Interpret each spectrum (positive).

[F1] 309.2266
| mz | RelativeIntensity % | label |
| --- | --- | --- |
| 99.081 | 6 | C6H11O+ |
| 109.065 | 4 | C7H9O+ |
| 115.075 | 5 | C6H11O2+ |
| 117.091 | 100 | C6H13O2+ |
| 133.101 | 5 | C10H13+ |
| 161.096 | 5 | C11H13O+ |
| 175.133 | 17 | C9H19O3+ |
| 189.091 | 4 |  |
| 193.085 | 5 |  |
| 193.144 | 4 | C9H21O4+ |
| 203.107 | 5 |  |
| 217.123 | 6 |  |
| 245.117 | 10 |  |
| 249.111 | 6 |  |
| 251.125 | 8 |  |
| 263.128 | 7 |  |
| 263.164 | 4 |  |
| 273.112 | 5 |  |
| 291.122 | 10 |  |
| 291.158 | 7 |  |
| 309.226 | 4 | precursor |
ID: Ion C15H33O6+, likely [M+H]+ of C15H32O6; structure open. This scan alone may not settle the call. Estimated probability 0.89. RT 5.5 min.

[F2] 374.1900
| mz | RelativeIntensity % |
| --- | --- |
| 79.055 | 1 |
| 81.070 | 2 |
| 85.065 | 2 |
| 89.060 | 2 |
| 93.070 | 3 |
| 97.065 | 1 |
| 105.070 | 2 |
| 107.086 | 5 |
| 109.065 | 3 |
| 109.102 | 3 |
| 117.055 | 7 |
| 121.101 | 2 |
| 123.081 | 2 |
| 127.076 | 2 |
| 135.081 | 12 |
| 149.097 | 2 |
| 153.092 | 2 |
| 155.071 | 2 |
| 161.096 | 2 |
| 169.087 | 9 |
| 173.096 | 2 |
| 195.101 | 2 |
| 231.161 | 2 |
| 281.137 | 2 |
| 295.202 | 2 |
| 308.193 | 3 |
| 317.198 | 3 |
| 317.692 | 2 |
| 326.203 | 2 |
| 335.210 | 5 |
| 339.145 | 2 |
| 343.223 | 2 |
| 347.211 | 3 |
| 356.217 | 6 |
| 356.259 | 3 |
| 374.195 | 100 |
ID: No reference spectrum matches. No confident formula. Small ions: 155.071 C8H11O3+, 153.092 C9H13O2+, 149.097 C10H13O+, 135.081 C9H11O+, 127.076 C7H11O2+, 123.081 C8H11O+, 121.101 C9H13+, 117.055 C5H9O3+, 109.102 C8H13+, 109.065 C7H9O+, 107.086 C8H11+, 105.070 C8H9+, 93.070 C7H9+, 89.060 C4H9O2+, 85.065 C5H9O+, 81.070 C6H9+, 79.055 C6H7+. Possible markers: 89.060 (polyethylene glycol unit). RT 5.5 min.

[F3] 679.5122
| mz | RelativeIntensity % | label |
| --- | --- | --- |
| 83.086 | 2 | C6H11+ |
| 100.112 | 21 | C6H14N+ |
| 111.044 | 2 | C6H7O2+ |
| 127.087 | 1 | C6H11N2O+ |
| 128.071 | 3 | C6H10NO2+ |
| 139.087 | 3 | C7H11N2O+ |
| 140.071 | 1 | C7H10NO2+ |
| 182.154 | 8 | C11H20NO+ |
| 209.165 | 25 | C12H21N2O+ |
| 210.149 | 27 | C12H20NO2+ |
| 226.192 | 5 | C12H24N3O+ |
| 227.176 | 2 | C12H23N2O2+ |
| 228.160 | 3 | C12H22NO3+ |
| 309.253 | 2 | C18H33N2O2+ |
| 326.280 | 6 | C18H36N3O2+ |
| 336.228 | 6 | C18H30N3O3+ |
| 337.213 | 2 |  |
| 343.307 | 1 | C18H39N4O2+ |
| 435.334 | 4 | C24H43N4O3+ |
| 436.317 | 2 | C24H42N3O4+ |
| 452.360 | 5 | C24H46N5O3+ |
| 453.344 | 2 | C24H45N4O4+ |
| 552.449 | 2 | C30H58N5O4+ |
| 562.398 | 1 | C30H52N5O5+ |
| 643.492 | 1 | C36H63N6O4+ loss of 2 H2O |
| 661.502 | 16 | C36H65N6O5+ loss of H2O |
| 679.513 | 100 | precursor |
ID: [M+H]+ of C36H66N6O6; a weak lead is O=C1CCCCC(=O)NCCCCCCNC(=O)CCCCC(=O)NCCCCCCNC(=O)CCCCC(=O)NCCCCCCN1 or something close to it. Estimated probability 0.51. RT 5.4 min.
Chance of each structure for C36H66N6O6 [M+H]+: O=C1CCCCC(=O)NCCCCCCNC(=O)CCCCC(=O)NCCCCCCNC(=O)CCCCC(=O)NCCCCCCN1, p=35%; none of these, p=65%

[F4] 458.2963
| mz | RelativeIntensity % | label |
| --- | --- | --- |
| 89.060 | 22 | C4H9O2+ |
| 99.044 | 4 | C5H7O2+ |
| 133.086 | 15 | C6H13O3+ |
| 141.091 | 100 | C8H13O2+ |
| 177.113 | 5 | C8H17O4+ |
| 423.259 | 4 | C20H39O9+ loss of H2O + NH3 |
ID: Ion C20H44NO10+, likely [M+NH4]+ of C20H40O10; structure open. Estimated probability 0.87. RT 5.7 min.

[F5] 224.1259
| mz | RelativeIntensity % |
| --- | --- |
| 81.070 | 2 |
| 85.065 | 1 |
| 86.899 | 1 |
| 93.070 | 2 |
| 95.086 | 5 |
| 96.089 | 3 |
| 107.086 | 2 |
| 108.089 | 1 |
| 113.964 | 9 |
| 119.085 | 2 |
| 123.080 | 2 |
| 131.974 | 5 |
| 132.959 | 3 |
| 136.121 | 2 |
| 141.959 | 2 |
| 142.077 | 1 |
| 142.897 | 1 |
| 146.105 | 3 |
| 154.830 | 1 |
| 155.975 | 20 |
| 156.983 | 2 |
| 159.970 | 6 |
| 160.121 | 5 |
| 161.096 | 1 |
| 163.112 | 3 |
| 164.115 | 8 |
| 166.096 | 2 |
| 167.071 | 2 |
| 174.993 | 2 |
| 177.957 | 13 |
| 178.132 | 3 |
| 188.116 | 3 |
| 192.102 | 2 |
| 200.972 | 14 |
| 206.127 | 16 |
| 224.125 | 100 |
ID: Reads as inorganic or metal-containing ion. This scan alone may not settle the call. Estimated probability 0.78. RT 5.6 min.

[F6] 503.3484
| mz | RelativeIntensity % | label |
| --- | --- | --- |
| 79.055 | 3 | C6H7+ |
| 105.070 | 4 | C8H9+ |
| 107.086 | 4 | C8H11+ |
| 113.060 | 3 | C6H9O2+ |
| 114.092 | 4 | C6H12NO+ |
| 122.096 | 5 | C8H12N+ |
| 133.065 | 4 | C9H9O+ |
| 133.101 | 4 | C10H13+ |
| 150.092 | 12 | C9H12NO+ |
| 168.102 | 12 | C9H14NO2+ |
| 168.138 | 4 | C10H18NO+ |
| 178.123 | 5 | C11H16NO+ |
| 196.134 | 5 | C11H18NO2+ |
| 300.232 | 5 | C20H30NO+ |
| 318.243 | 12 | C20H32NO2+ |
| 336.253 | 78 | C20H34NO3+ |
| 485.339 | 4 | C29H45N2O4+ loss of H2O |
| 503.349 | 100 | precursor |
ID: Ion C29H47N2O5+, likely [M+H]+ of C29H46N2O5; structure open. Estimated probability 0.85. RT 5.3 min.

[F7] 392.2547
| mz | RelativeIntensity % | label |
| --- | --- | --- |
| 86.097 | 48 | C5H12N+ |
| 120.081 | 100 | C8H10N+ |
| 149.024 | 18 | C8H5O3+ |
| 150.027 | 7 |  |
| 233.165 | 70 | C14H21N2O+ |
| 245.186 | 6 | C12H25N2O3+ |
| 261.160 | 18 | C15H21N2O2+ |
ID: [M+H]+ of C21H33N3O4; a weak lead is Phe-Leu-Leu, CC(C)CC(NC(=O)C(CC(C)C)NC(=O)C(N)Cc1ccccc1)C(=O)O or something close to it. Estimated probability 0.52. RT 5.6 min.
Chance of each structure for C21H33N3O4 [M+H]+: Phe-Leu-Leu, CC(C)CC(NC(=O)C(CC(C)C)NC(=O)C(N)Cc1ccccc1)C(=O)O, p=34%; Phe-Leu-Ile, CCC(C)C(NC(=O)C(CC(C)C)NC(=O)C(N)Cc1ccccc1)C(=O)O, p=14%; Phe-Ile-Leu, CCC(C)C(NC(=O)C(N)Cc1ccccc1)C(=O)NC(CC(C)C)C(=O)O, p=8%; Phe-Ile-Ile, CCC(C)C(NC(=O)C(NC(=O)C(N)Cc1ccccc1)C(C)CC)C(=O)O, p=5%; none of these, p=39%

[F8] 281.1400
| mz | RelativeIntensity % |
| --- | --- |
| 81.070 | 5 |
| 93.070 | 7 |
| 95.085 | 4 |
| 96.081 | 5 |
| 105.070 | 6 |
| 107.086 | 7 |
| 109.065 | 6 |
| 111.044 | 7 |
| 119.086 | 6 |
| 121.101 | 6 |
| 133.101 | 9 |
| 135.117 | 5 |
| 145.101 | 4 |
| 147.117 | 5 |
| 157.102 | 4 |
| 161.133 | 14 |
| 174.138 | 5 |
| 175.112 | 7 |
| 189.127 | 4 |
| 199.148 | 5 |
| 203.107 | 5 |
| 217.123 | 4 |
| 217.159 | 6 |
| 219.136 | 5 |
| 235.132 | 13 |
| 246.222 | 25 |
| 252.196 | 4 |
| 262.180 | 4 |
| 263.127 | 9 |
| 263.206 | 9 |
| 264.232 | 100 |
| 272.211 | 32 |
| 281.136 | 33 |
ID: Tentative composition C15H21O5+. This scan alone may not settle the call. Much of the strong signal is not assigned to this ion. RT 5.6 min.

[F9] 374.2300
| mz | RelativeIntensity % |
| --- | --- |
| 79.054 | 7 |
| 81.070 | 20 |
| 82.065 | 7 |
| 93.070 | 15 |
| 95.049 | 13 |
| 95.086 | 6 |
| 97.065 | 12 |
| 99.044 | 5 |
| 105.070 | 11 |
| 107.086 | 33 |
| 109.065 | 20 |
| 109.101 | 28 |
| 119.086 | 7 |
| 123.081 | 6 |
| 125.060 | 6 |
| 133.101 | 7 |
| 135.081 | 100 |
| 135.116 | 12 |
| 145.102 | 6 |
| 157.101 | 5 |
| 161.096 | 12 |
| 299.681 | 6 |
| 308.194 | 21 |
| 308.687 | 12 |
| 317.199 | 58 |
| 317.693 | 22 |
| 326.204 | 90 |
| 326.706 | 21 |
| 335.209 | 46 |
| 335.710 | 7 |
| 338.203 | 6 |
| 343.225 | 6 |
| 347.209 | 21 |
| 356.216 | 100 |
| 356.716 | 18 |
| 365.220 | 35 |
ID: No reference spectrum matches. No confident formula. Small ions: 157.101 C12H13+, 145.102 C11H13+, 135.116 C10H15+, 135.081 C9H11O+, 133.101 C10H13+, 125.060 C7H9O2+, 123.081 C8H11O+, 119.086 C9H11+, 109.101 C8H13+, 107.086 C8H11+, 105.070 C8H9+, 95.086 C7H11+, 93.070 C7H9+, 82.065 C5H8N+, 81.070 C6H9+, 79.054 C6H7+. RT 5.6 min.

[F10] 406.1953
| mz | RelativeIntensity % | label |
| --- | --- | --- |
| 188.080 | 18 | C8H11N3NaO+ |
| 197.115 | 3 | C9H18NaO3+ |
| 232.070 | 43 | C9H11N3NaO3+ |
| 389.166 | 3 |  |
| 406.195 | 100 | precursor |
ID: Tentative composition C18H29N3NaO6+. Estimated probability 0.61. RT 5.7 min.

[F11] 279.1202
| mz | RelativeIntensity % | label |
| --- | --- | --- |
| 87.044 | 11 | C4H7O2+ |
| 93.070 | 1 | C7H9+ |
| 101.060 | 10 | C5H9O2+ |
| 107.086 | 1 | C8H11+ |
| 109.065 | 1 | C7H9O+ |
| 119.086 | 1 | C9H11+ |
| 123.081 | 1 | C8H11O+ |
| 137.060 | 2 | C8H9O2+ |
| 145.101 | 1 | C11H13+ |
| 149.024 | 1 | C8H5O3+ |
| 159.081 | 1 | C11H11O+ |
| 159.117 | 1 | C12H15+ |
| 161.096 | 1 | C11H13O+ |
| 163.075 | 1 | C10H11O2+ |
| 173.096 | 1 | C12H13O+ |
| 175.112 | 2 | C12H15O+ |
| 177.091 | 1 | C11H13O2+ |
| 187.112 | 1 | C13H15O+ loss of H5NaO4 |
| 193.123 | 1 | C12H17O2+ loss of CH3NaO3 |
| 201.091 | 1 | C13H13O2+ loss of H7NaO3 |
| 203.107 | 1 | C13H15O2+ loss of H5NaO3 |
| 205.123 | 1 | C13H17O2+ loss of H3NaO3 |
| 215.107 | 1 |  |
| 215.144 | 1 |  |
| 217.120 | 8 | C12H18NaO2+ loss of CH2O3 |
| 219.100 | 14 | C11H16NaO3+ loss of C2H4O2 |
| 221.116 | 1 | C11H18NaO3+ loss of C2H2O2 |
| 233.117 | 2 |  |
| 233.154 | 1 |  |
| 243.065 | 1 |  |
| 243.102 | 1 |  |
| 261.111 | 2 | C13H18NaO4+ loss of H2O |
| 261.149 | 2 |  |
| 264.025 | 1 |  |
| 279.120 | 100 | precursor |
ID: Ion C13H20NaO5+, likely [M+Na]+ of C13H20O5; structure open. This scan alone may not settle the call. Estimated probability 0.82. RT 5.4 min.

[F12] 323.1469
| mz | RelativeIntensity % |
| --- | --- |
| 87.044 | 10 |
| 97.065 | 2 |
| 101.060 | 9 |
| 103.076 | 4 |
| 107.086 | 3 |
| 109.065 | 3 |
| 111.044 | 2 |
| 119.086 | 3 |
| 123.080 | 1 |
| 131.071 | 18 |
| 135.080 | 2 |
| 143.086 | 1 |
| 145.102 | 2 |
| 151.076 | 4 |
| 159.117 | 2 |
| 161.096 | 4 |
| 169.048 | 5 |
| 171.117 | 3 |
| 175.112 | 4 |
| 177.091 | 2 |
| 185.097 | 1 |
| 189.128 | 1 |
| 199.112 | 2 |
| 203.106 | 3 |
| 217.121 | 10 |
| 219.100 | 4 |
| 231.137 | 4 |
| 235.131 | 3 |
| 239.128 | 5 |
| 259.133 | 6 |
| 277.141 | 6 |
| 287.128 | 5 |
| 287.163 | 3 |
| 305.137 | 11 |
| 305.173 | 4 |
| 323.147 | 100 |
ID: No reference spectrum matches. Candidate ion formulas, none certain: C15H24NaO6+, score 0.29. Neutral losses: H2O to 305.137, CH2O2 to 277.141. Small ions: 171.117 C13H15+, 159.117 C12H15+, 145.102 C11H13+, 143.086 C11H11+, 131.071 C6H11O3+, 119.086 C9H11+, 111.044 C6H7O2+, 109.065 C7H9O+, 107.086 C8H11+, 103.076 C5H11O2+, 101.060 C5H9O2+, 97.065 C6H9O+, 87.044 C4H7O2+. RT 5.6 min.

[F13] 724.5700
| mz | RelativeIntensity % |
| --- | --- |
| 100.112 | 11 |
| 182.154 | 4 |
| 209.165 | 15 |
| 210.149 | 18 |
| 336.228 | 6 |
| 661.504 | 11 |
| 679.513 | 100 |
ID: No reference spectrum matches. No confident formula. Neutral losses: C2H7N to 679.513. Small ions: 100.112 C6H14N+. RT 5.4 min.

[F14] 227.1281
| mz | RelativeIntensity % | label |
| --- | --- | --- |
| 81.070 | 8 | C6H9+ |
| 85.029 | 11 | C4H5O2+ |
| 93.070 | 11 | C7H9+ |
| 95.049 | 8 | C6H7O+ |
| 95.086 | 7 | C7H11+ |
| 97.065 | 9 | C6H9O+ |
| 99.044 | 9 | C5H7O2+ |
| 100.112 | 34 |  |
| 105.070 | 8 | C8H9+ |
| 107.086 | 17 | C8H11+ |
| 109.065 | 40 | C7H9O+ |
| 111.044 | 10 | C6H7O2+ |
| 113.060 | 11 | C6H9O2+ |
| 119.086 | 8 | C9H11+ |
| 121.101 | 44 | C9H13+ |
| 123.081 | 100 | C8H11O+ |
| 125.060 | 10 | C7H9O2+ |
| 125.096 | 11 | C8H13O+ |
| 135.081 | 28 | C9H11O+ loss of C3H8O3 |
| 135.116 | 9 | C10H15+ loss of C2H4O4 |
| 137.060 | 19 | C8H9O2+ loss of C4H10O2 |
| 139.112 | 8 | C9H15O+ loss of C3H4O3 |
| 145.102 | 13 | C11H13+ loss of CH6O4 |
| 149.096 | 50 | C10H13O+ loss of C2H6O3 |
| 153.091 | 7 | C9H13O2+ loss of C3H6O2 |
| 163.112 | 30 | C11H15O+ loss of CH2O2 + H2O |
| 167.071 | 7 | C9H11O3+ loss of C3H8O |
| 167.107 | 18 | C10H15O2+ loss of C2H4O2 |
| 169.086 | 56 | C9H13O3+ loss of C3H6O |
| 173.096 | 7 | C12H13O+ loss of 3 H2O |
| 177.091 | 9 | C11H13O2+ loss of CH6O2 |
| 181.123 | 15 | C11H17O2+ loss of CH2O2 |
| 191.107 | 23 | C12H15O2+ loss of 2 H2O |
| 209.118 | 38 | C12H17O3+ loss of H2O |
| 209.165 | 12 |  |
| 227.127 | 17 | precursor |
ID: Ion C12H19O4+, likely [M+H]+ of C12H18O4; structure open. Estimated probability 0.84. RT 5.5 min.

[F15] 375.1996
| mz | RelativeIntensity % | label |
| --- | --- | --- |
| 152.071 | 6 |  |
| 194.081 | 14 |  |
| 261.131 | 56 | C10H22NaO6+ |
| 317.194 | 3 | C14H30NaO6+ loss of C2H2O2 |
| 375.199 | 100 | precursor |
ID: Ion C16H32NaO8+, likely [M+Na]+ of C16H32O8; structure open. This scan alone may not settle the call. Estimated probability 0.89. RT 5.3 min.
Chance of each structure for C16H32O8 [M+Na]+: CCCCOCCOCCOCCOCCOCCOCC(=O)O, p=19%; O=C(O)CCCCCOCCOCCOCCOCCOCCO (in silico), p=4%; none of these, p=77%

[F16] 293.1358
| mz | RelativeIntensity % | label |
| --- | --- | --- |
| 95.049 | 2 | C6H7O+ |
| 99.044 | 3 | C5H7O2+ |
| 105.070 | 3 | C8H9+ |
| 107.086 | 3 | C8H11+ |
| 109.065 | 3 | C7H9O+ |
| 113.060 | 3 | C6H9O2+ |
| 119.086 | 2 | C9H11+ |
| 121.101 | 2 | C9H13+ |
| 123.081 | 3 | C8H11O+ |
| 131.086 | 3 | C10H11+ |
| 135.081 | 2 | C9H11O+ |
| 145.101 | 3 | C11H13+ |
| 151.096 | 3 | C6H15O4+ |
| 159.081 | 3 | C11H11O+ |
| 159.117 | 6 | C12H15+ |
| 163.076 | 2 | C10H11O2+ |
| 173.097 | 6 | C12H13O+ |
| 173.133 | 6 | C13H17+ |
| 175.112 | 3 | C12H15O+ |
| 177.091 | 6 | C11H13O2+ |
| 187.112 | 9 | C13H15O+ |
| 191.106 | 3 | C12H15O2+ |
| 201.128 | 6 | C14H17O+ loss of H5NaO4 |
| 203.107 | 2 | C13H15O2+ loss of CH7NaO3 |
| 205.122 | 3 | C13H17O2+ loss of CH5NaO3 |
| 215.107 | 6 | C14H15O2+ loss of H7NaO3 |
| 219.138 | 2 | C14H19O2+ loss of H3NaO3 |
| 229.123 | 9 |  |
| 231.137 | 3 | C13H20NaO2+ loss of CH2O3 |
| 232.135 | 8 |  |
| 233.118 | 7 | C14H17O3+ loss of H5NaO2 |
| 247.133 | 9 |  |
| 257.118 | 6 |  |
| 275.128 | 11 |  |
| 275.165 | 3 |  |
| 293.136 | 100 | precursor |
ID: Ion formula C14H22NaO5+; adduct and structure open. Another ion of the same compound would help confirm this. Estimated probability 0.93. RT 5.4 min.

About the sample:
Source: Pseudo-nitzschia multiseries
Instrument: Q-Exactive
Preparation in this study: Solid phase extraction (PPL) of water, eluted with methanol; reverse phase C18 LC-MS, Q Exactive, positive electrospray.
Extract: unfiltered
Material: culture dissolved organic matter
Project: Pseudonitzschia Metabolomes
Tags: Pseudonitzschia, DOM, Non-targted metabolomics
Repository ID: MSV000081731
